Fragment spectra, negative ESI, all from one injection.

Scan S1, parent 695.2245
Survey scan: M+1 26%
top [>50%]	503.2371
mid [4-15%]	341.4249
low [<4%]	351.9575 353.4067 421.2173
Tentative composition C25H43O22-. A better scan would help confirm this. Retention time: 804 s. CE 35.

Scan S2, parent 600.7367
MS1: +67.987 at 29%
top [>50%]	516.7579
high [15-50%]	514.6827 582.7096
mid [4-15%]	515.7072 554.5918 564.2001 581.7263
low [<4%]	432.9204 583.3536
Reads as inorganic or metal-containing ion. Retention time: 681 s. CE 35.

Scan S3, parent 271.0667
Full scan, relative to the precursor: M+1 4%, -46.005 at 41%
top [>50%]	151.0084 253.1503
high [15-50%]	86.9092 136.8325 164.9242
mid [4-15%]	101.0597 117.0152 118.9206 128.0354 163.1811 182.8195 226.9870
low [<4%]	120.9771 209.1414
The ion is C8H15O10-. This ion alone may not settle the call. Some main peaks are unassigned, so the spectrum may be mixed. Retention time: 726 s. CE 35.

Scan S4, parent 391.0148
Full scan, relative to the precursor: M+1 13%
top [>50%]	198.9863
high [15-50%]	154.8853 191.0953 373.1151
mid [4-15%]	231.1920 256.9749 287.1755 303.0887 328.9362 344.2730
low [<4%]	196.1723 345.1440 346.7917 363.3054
Formula candidates: C14H20BrN2O2S2- 0.12. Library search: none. Retention time: 875 s. CE 35.

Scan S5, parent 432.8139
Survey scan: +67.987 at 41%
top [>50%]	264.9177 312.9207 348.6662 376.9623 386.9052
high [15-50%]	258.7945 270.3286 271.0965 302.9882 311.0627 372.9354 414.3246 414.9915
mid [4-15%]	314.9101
Reads as inorganic or metal-containing ion. Retention time: 678 s. CE 35.

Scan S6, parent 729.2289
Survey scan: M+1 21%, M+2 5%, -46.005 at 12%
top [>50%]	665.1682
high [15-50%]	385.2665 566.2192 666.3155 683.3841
Formula candidates: C38H37N2O13- 0.17. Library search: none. Retention time: 820 s. CE 35.

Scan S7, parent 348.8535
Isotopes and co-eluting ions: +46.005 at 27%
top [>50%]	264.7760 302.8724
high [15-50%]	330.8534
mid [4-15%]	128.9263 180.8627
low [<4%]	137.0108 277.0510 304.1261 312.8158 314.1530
Reads as inorganic or metal-containing ion. Retention time: 684 s. CE 35.

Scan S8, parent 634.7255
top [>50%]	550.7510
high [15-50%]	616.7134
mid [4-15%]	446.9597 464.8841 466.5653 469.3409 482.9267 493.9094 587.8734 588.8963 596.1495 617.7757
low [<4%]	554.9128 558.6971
Reads as inorganic or metal-containing ion. Retention time: 688 s. CE 35.

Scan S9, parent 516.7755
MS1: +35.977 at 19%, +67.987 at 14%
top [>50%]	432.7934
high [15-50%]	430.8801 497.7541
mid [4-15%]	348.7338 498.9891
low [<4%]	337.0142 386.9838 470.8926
Reads as inorganic or metal-containing ion. Retention time: 681 s. CE 35.

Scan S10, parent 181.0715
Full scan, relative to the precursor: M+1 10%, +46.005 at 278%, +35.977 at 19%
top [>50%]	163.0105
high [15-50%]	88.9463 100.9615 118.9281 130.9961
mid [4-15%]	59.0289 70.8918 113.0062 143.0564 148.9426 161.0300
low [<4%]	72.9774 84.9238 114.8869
Tentative composition C6H13O6-. A better scan would help confirm this. Some main peaks are unassigned, so the spectrum may be mixed. Retention time: 736 s. CE 35.

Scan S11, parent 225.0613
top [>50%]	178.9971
The ion is C7H13O8-. A better scan would help confirm this. Some main peaks are unassigned, so the spectrum may be mixed. Retention time: 693 s. CE 35.

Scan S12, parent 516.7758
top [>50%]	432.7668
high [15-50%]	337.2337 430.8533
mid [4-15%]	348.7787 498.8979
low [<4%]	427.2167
Reads as inorganic or metal-containing ion. The spectrum may be mixed. Retention time: 677 s. CE 35.

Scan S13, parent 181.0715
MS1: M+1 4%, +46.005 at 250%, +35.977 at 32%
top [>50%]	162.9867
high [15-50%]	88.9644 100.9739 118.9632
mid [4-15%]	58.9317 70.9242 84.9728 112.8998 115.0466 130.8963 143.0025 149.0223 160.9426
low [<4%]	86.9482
Tentative composition C6H13O6-. Some main peaks are unassigned, so the spectrum may be mixed. Retention time: 732 s. CE 35.

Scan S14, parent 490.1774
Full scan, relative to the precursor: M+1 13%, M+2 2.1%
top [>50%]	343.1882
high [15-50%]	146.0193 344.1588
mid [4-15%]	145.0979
Formula candidates: C25H27F3N3O2S- 0.51. Top candidate: [M-H]- of C25H28F3N3O2S. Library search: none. Retention time: 738 s. CE 35.

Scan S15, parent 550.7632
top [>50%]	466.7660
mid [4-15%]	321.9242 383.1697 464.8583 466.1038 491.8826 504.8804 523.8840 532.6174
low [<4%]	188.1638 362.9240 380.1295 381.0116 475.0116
Reads as inorganic or metal-containing ion. Retention time: 688 s. CE 35.

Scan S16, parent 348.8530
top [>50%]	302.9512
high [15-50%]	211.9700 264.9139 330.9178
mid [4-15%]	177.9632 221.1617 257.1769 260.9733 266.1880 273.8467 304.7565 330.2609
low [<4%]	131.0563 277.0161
Reads as inorganic or metal-containing ion. Retention time: 689 s. CE 35.

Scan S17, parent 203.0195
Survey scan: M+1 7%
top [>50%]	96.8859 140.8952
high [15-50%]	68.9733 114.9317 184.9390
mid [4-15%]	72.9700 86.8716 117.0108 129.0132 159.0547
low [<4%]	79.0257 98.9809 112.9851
Reads as inorganic or metal-containing ion. Retention time: 849 s. CE 35.

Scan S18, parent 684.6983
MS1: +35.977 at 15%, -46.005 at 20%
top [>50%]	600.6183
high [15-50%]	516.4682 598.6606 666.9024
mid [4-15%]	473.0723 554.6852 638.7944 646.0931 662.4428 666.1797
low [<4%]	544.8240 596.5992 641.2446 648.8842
Reads as inorganic or metal-containing ion. Retention time: 682 s. CE 35.

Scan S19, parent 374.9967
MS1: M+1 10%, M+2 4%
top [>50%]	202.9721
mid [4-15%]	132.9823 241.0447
Reads as inorganic or metal-containing ion. Retention time: 853 s. CE 35.

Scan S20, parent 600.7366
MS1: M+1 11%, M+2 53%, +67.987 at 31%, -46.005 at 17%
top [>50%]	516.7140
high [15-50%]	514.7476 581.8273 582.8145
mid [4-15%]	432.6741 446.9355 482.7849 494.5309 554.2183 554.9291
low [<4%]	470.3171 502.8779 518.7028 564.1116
Reads as inorganic or metal-containing ion. Retention time: 677 s. CE 35.

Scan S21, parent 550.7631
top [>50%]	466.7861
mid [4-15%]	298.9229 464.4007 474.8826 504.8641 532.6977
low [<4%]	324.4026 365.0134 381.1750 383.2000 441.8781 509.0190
Reads as inorganic or metal-containing ion. Retention time: 687 s. CE 35.

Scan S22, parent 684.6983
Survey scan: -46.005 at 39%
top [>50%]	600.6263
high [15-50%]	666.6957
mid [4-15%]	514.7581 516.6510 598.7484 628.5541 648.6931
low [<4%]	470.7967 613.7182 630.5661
Reads as inorganic or metal-containing ion. Retention time: 680 s. CE 35.

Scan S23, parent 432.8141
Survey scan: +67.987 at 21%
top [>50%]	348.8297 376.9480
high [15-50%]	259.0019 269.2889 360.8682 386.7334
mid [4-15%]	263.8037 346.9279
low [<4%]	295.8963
Reads as inorganic or metal-containing ion. Retention time: 682 s. CE 35.

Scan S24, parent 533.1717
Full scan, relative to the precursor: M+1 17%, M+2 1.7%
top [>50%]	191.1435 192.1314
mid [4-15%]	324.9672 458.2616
Tentative composition C19H33O17-. A better scan would help confirm this. Retention time: 805 s. CE 35.
Peak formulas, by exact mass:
- 191.1435: C13H19O-
Possible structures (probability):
- 0.03 Glycan 3-Fucosyllactose, CC1OC(OC2C(O)C(O)OC(CO)C2OC2OC(CO)C(O)C(O)C2O)C(O)C(O)C1O as [M+HCOO]-
- 0.03 OCC(O)C1OC(O)C(O)C(OC2OC(CO)C(OC3OC(CO)C(O)C(O)C3O)C(O)C2O)C1O as [M-H]-
- 0.03 OCC(O)C1OC(OCC2OC(OC3C(O)OC(CO)C(O)C3O)C(O)C(O)C2O)C(O)C(O)C1O as [M-H]-
- 0.03 OCC(O)C1OC(OCC2OC(O)C(O)C(O)C2O)C(O)C(O)C1OC1OC(CO)C(O)C(O)C1O as [M-H]-
- 0.88 none of these

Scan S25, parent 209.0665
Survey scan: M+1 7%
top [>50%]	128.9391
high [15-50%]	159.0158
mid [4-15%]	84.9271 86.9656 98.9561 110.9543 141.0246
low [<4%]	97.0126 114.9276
Tentative composition C7H13O7-. Some main peaks are unassigned, so the spectrum may be mixed. Retention time: 825 s. CE 35.

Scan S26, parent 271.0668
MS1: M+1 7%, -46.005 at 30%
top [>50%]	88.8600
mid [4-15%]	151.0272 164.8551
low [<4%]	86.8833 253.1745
Tentative composition C8H15O10-. This ion alone may not settle the call. Some main peaks are unassigned, so the spectrum may be mixed. Retention time: 730 s. CE 35.

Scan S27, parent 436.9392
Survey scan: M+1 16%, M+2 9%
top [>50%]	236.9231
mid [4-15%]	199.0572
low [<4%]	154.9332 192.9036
Reads as inorganic or metal-containing ion. Retention time: 873 s. CE 35.

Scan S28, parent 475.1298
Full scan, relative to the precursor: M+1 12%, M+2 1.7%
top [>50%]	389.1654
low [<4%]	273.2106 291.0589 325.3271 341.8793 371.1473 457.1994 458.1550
Formula candidates: C24H22F3N2O3S- 0.29. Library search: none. Retention time: 846 s. CE 35.

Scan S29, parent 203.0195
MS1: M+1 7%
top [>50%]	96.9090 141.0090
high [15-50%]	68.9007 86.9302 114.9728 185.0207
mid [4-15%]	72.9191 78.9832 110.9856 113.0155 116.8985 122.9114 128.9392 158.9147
Reads as inorganic or metal-containing ion. Retention time: 851 s. CE 35.

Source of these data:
Listed for the study as a whole: Petroselinum crispum, blank sample
MS platform: LTQ-FT (Thermo Fisher Scientific)
Sample metadata: tissue: root; cultivar: Paramount; treatment: cultivation shelf grown; organism: Petroselinum crispum
Data set: LC-MS analysis of parsley
